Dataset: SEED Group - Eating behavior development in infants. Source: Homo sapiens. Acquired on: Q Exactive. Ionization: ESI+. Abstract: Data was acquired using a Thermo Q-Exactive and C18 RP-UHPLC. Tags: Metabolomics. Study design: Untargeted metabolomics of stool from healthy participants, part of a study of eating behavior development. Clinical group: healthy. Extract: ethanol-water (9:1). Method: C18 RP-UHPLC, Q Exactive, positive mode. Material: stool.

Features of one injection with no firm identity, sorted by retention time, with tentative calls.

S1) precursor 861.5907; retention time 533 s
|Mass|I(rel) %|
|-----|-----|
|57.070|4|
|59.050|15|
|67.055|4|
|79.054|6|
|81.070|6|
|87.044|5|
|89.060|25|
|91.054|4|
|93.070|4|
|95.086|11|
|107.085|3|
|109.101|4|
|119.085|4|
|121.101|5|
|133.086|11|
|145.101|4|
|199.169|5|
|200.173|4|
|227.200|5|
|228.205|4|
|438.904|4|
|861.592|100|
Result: Ion C44H86NaO14+, likely [M+Na]+ of C44H86O14; structure open.
Candidates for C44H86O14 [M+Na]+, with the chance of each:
  CCCCCCCCCCCC(=O)OCCOCCOCCOCCOCCOCCOCCOCCOCCOCCOCCOC(=O)CCCCCCCCC: 38%
  none of these: 62%
Peak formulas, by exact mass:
  m/z 861.592 C44H86NaO14+ precursor
  m/z 227.200 C14H27O2+
  m/z 199.169 C12H23O2+
  m/z 145.101 C11H13+
  m/z 121.101 C9H13+
  m/z 119.085 C9H11+
  m/z 109.101 C8H13+
  m/z 107.085 C8H11+
  m/z 95.086 C7H11+
  m/z 93.070 C7H9+
  m/z 91.054 C7H7+
  m/z 89.060 C4H9O2+
  m/z 87.044 C4H7O2+
  m/z 81.070 C6H9+
  m/z 79.054 C6H7+
  m/z 67.055 C5H7+
  m/z 59.050 C3H7O+
  m/z 57.070 C4H9+

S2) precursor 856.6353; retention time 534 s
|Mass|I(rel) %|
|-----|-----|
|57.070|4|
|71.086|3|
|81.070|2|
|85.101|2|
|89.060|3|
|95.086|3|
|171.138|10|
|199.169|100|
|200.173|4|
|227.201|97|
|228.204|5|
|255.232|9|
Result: [M+NH4]+ of C44H86O14; probably CCCCCCCCCCCC(=O)OCCOCCOCCOCCOCCOCCOCCOCCOCCOCCOCCOC(=O)CCCCCCCCC or a near isomer.
Candidates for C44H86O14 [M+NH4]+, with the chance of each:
  CCCCCCCCCCCC(=O)OCCOCCOCCOCCOCCOCCOCCOCCOCCOCCOCCOC(=O)CCCCCCCCC: 77%
  none of these: 23%
Peak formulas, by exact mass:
  m/z 255.232 C16H31O2+
  m/z 227.201 C14H27O2+
  m/z 199.169 C12H23O2+
  m/z 171.138 C10H19O2+

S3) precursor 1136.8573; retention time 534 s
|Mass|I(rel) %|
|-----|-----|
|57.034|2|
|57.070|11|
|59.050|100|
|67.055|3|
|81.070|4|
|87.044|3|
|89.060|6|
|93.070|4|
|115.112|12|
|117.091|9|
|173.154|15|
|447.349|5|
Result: Fragments with one fitting formula: 173.154 C10H21O2+, 117.091 C6H13O2+, 115.112 C7H15O+, 89.060 C4H9O2+, 59.050 C3H7O+, 57.070 C4H9+.

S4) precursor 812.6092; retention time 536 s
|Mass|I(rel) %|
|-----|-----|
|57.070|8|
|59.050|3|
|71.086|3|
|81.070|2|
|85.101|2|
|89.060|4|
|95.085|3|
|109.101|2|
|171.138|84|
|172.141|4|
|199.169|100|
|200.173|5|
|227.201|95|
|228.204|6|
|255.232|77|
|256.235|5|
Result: [M+NH4]+ of C42H82O13; a weak lead is CCCCCCCCCCCC(=O)OCCOCCOCCOCCOCCOCCOCCOCCOCCOCCOC(=O)CCCCCCCCC or something close to it. Another ion of the same compound would help confirm this.
Peak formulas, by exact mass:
  m/z 255.232 C16H31O2+
  m/z 227.201 C14H27O2+
  m/z 199.169 C12H23O2+
  m/z 171.138 C10H19O2+
  m/z 57.070 C4H9+

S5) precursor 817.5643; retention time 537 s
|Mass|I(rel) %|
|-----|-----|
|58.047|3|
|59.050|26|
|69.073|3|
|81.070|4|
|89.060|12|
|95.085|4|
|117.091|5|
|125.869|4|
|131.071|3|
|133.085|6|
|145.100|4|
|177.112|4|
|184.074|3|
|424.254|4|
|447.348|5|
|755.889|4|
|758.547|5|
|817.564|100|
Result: [M+Na]+ of C42H82O13; a weak lead is CCCCCCCCCCCC(=O)OCCOCCOCCOCCOCCOCCOCCOCCOCCOCCOC(=O)CCCCCCCCC or something close to it. A better scan would help confirm this.
Candidates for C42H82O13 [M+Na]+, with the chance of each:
  CCCCCCCCCCCC(=O)OCCOCCOCCOCCOCCOCCOCCOCCOCCOCCOC(=O)CCCCCCCCC: 59%
  none of these: 41%
Peak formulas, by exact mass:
  m/z 817.564 C42H82NaO13+ precursor
  m/z 447.348 C28H47O4+
  m/z 184.074 C9H12O4+•
  m/z 177.112 C8H17O4+
  m/z 131.071 C6H11O3+
  m/z 117.091 C6H13O2+
  m/z 95.085 C7H11+
  m/z 89.060 C4H9O2+
  m/z 81.070 C6H9+
  m/z 59.050 C3H7O+

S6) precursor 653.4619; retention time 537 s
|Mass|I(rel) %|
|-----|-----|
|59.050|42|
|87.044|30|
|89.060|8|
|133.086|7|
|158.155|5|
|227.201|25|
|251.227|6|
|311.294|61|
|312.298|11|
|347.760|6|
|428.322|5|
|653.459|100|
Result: Tentative formulas, best first: C37H65O9+ 0.81. Top candidate: [M+H]+ of C37H64O9. Assuming C37H65O9+: peaks explained: 311.294 C20H39O2+, 227.201 C14H27O2+, 87.044 C4H7O2+, 59.050 C3H7O+.

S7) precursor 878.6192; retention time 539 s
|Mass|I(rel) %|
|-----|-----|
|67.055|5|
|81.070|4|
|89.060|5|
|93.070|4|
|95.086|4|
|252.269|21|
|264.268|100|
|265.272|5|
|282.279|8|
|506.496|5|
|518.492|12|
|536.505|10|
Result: Tentatively the lipid Hex2Cer 34:1;O3 (C46H87NO14, [M+H]+).
Peak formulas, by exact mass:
  m/z 536.505 C34H66NO3+
  m/z 518.492 C34H64NO2+
  m/z 282.279 C18H36NO+
  m/z 264.268 C18H34N+
  m/z 252.269 C17H34N+
  m/z 89.060 C4H9O2+
  m/z 67.055 C5H7+

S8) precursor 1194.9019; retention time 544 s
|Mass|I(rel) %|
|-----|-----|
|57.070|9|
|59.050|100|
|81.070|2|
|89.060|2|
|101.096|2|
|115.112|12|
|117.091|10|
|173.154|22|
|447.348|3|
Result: Fragments with one fitting formula: 173.154 C10H21O2+, 117.091 C6H13O2+, 115.112 C7H15O+, 59.050 C3H7O+, 57.070 C4H9+.

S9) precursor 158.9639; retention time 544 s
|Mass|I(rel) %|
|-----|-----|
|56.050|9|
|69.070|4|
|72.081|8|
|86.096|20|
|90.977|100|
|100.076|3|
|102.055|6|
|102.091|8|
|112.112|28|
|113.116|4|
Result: Not annotated.

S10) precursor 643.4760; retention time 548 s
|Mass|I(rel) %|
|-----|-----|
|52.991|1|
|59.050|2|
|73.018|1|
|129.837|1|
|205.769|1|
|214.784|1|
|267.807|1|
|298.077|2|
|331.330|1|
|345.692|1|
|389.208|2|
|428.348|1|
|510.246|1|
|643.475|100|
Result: Ion formula probably C34H68NaO9+. Another ion of the same compound would help confirm this.

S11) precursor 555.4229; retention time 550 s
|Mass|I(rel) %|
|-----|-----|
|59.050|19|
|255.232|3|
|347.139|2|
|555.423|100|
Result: Ion C30H60NaO7+, likely [M+Na]+ of C30H60O7; structure open. Another ion of the same compound would help confirm this.
Peak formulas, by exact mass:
  m/z 555.423 C30H60NaO7+ precursor
  m/z 255.232 C16H31O2+
  m/z 59.050 C3H7O+

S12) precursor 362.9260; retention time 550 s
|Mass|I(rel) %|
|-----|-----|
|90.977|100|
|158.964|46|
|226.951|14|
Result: Probably not a sample metabolite as such: salt cluster ion, C5H5O10Na6+.

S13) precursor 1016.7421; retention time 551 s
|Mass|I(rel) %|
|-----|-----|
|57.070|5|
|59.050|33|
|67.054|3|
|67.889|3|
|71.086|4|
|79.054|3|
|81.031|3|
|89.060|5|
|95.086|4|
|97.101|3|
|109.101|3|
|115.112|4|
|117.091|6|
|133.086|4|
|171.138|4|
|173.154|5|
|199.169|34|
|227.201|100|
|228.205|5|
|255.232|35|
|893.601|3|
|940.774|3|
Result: Fragments with one fitting formula: 173.154 C10H21O2+, 117.091 C6H13O2+, 59.050 C3H7O+.

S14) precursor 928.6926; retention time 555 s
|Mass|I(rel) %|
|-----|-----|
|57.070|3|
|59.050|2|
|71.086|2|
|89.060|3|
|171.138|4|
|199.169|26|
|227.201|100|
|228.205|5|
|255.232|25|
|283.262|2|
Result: [M+NH4]+ of C48H94O15; a weak lead is CCCCCCCCCCCC(=O)OCCOCCOCCOCCOCCOCCOCCOCCOCCOCCOCCOCCOC(=O)CCCCCCCCCCC or something close to it.
Candidates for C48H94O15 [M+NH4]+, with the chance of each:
  CCCCCCCCCCCC(=O)OCCOCCOCCOCCOCCOCCOCCOCCOCCOCCOCCOCCOC(=O)CCCCCCCCCCC: 54%
  CCCCCCCCCCCCCC(=O)OCCOCCOCCOCCOCCOCCOCCOCCOCCOCCOCCOCCOC(=O)CCCCCCCCC (in silico): 5%
  none of these: 41%
Peak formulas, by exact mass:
  m/z 255.232 C16H31O2+
  m/z 227.201 C14H27O2+
  m/z 199.169 C12H23O2+

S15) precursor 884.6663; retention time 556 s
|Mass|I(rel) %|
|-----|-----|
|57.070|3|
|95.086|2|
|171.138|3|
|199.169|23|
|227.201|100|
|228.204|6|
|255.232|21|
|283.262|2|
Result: Ion C46H94NO14+, likely [M+NH4]+ of C46H90O14; structure open.
Candidates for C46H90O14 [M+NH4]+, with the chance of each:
  CCCCCCCCCCCC(=O)OCCOCCOCCOCCOCCOCCOCCOCCOCCOCCOCCOC(=O)CCCCCCCCCCC: 30%
  CCCCCCCCCCCCCC(=O)OCCOCCOCCOCCOCCOCCOCCOCCOCCOCCOCCOC(=O)CCCCCCCCC (in silico): 8%
  none of these: 62%
Peak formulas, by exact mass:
  m/z 255.232 C16H31O2+
  m/z 227.201 C14H27O2+
  m/z 199.169 C12H23O2+

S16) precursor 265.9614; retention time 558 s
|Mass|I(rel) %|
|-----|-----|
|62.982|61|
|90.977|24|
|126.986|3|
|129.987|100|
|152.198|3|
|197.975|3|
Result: Likely inorganic or metal-containing ion.

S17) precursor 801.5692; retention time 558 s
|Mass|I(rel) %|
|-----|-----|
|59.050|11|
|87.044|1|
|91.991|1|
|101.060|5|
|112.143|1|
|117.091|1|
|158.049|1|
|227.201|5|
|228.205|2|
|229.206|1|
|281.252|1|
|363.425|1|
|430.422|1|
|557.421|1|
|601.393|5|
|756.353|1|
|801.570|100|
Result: [M+Na]+ of C42H82O12; a weak lead is CCCCCCCCCCCC(=O)OCCOCCOCCOCCOCCOCCOCCOCCOCCOC(=O)CCCCCCCCCCC or something close to it. Another ion of the same compound would help confirm this.
Peak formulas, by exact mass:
  m/z 801.570 C42H82NaO12+ precursor
  m/z 601.393 C30H58NaO10+
  m/z 227.201 C14H27O2+
  m/z 117.091 C6H13O2+
  m/z 101.060 C5H9O2+
  m/z 87.044 C4H7O2+
  m/z 59.050 C3H7O+

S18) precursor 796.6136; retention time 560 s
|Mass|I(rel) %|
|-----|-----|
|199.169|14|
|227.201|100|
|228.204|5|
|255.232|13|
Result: [M+NH4]+ of C42H82O12; a weak lead is CCCCCCCCCCCC(=O)OCCOCCOCCOCCOCCOCCOCCOCCOCCOC(=O)CCCCCCCCCCC or something close to it.
Candidates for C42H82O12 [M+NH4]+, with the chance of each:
  CCCCCCCCCCCC(=O)OCCOCCOCCOCCOCCOCCOCCOCCOCCOC(=O)CCCCCCCCCCC: 59%
  CCCCCCCCCCCCCC(=O)OCCOCCOCCOCCOCCOCCOCCOCCOCCOC(=O)CCCCCCCCC (in silico): 3%
  none of these: 38%
Peak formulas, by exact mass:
  m/z 255.232 C16H31O2+
  m/z 227.201 C14H27O2+
  m/z 199.169 C12H23O2+

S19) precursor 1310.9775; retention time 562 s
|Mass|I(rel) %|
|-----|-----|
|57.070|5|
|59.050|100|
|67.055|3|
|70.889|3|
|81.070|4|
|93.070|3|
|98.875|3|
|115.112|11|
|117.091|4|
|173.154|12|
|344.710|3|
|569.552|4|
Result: Fragments with one fitting formula: 173.154 C10H21O2+, 115.112 C7H15O+, 59.050 C3H7O+, 57.070 C4H9+.

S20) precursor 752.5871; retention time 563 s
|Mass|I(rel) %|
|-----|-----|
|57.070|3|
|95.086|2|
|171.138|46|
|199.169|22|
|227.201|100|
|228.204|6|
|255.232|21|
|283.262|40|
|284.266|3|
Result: [M+NH4]+ of C40H78O11; a weak lead is CCCCCCCCCCCC(=O)OCCOCCOCCOCCOCCOCCOCCOCCOC(=O)CCCCCCCCCCC or something close to it.
Candidates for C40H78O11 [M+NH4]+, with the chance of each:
  CCCCCCCCCCCC(=O)OCCOCCOCCOCCOCCOCCOCCOCCOC(=O)CCCCCCCCCCC: 51%
  CCCCCCCCCCCCCC(=O)OCCOCCOCCOCCOCCOCCOCCOCCOC(=O)CCCCCCCCC (in silico): 6%
  none of these: 43%
Peak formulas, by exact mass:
  m/z 283.262 C18H35O2+
  m/z 255.232 C16H31O2+
  m/z 227.201 C14H27O2+
  m/z 199.169 C12H23O2+
  m/z 171.138 C10H19O2+

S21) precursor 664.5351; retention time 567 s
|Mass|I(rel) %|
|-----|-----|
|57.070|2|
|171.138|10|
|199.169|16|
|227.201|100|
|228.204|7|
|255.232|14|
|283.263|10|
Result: [M+NH4]+ of C36H70O9; a weak lead is CCCCCCCCCCCCCCCC(=O)OCCOCCOCCOCCOCCOCCOC(=O)CCCCCCC or something close to it.
Candidates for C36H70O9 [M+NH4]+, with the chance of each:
  CCCCCCCCCCCCCCCC(=O)OCCOCCOCCOCCOCCOCCOC(=O)CCCCCCC: 29%
  CCCCCCCCCCCC(=O)OCCOCCOCCOCCOCCOCCOC(=O)CCCCCCCCCCC: 28%
  CCCCCCCCCCCCCC(=O)OCCOCCOCCOCCOCCOCCOC(=O)CCCCCCCCC (in silico): 4%
  none of these: 39%
Peak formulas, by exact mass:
  m/z 283.263 C18H35O2+
  m/z 255.232 C16H31O2+
  m/z 227.201 C14H27O2+
  m/z 199.169 C12H23O2+
  m/z 171.138 C10H19O2+

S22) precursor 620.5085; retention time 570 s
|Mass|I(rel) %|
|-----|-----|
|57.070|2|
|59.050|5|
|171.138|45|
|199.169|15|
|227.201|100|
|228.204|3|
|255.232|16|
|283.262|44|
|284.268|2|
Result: [M+NH4]+ of C34H66O8; a weak lead is CCCCCCCCCCCCCCCC(=O)OCCOCCOCCOCCOCCOC(=O)CCCCCCC or something close to it. Likely class: Fatty Acyls.
Candidates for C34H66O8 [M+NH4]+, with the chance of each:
  CCCCCCCCCCCC(=O)OCCOCCOCCOCCOCCOC(=O)CCCCCCCCCCC: 30%
  CCCCCCCCCCCCCCCC(=O)OCCOCCOCCOCCOCCOC(=O)CCCCCCC: 30%
  CCCCCCCCCCCCCCCC(=O)OCCOCCOCCOCCOCCOC(=O)C(CC)CCCC: 4%
  none of these: 36%
Peak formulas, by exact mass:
  m/z 283.262 C18H35O2+
  m/z 255.232 C16H31O2+
  m/z 227.201 C14H27O2+
  m/z 199.169 C12H23O2+
  m/z 171.138 C10H19O2+
  m/z 59.050 C3H7O+
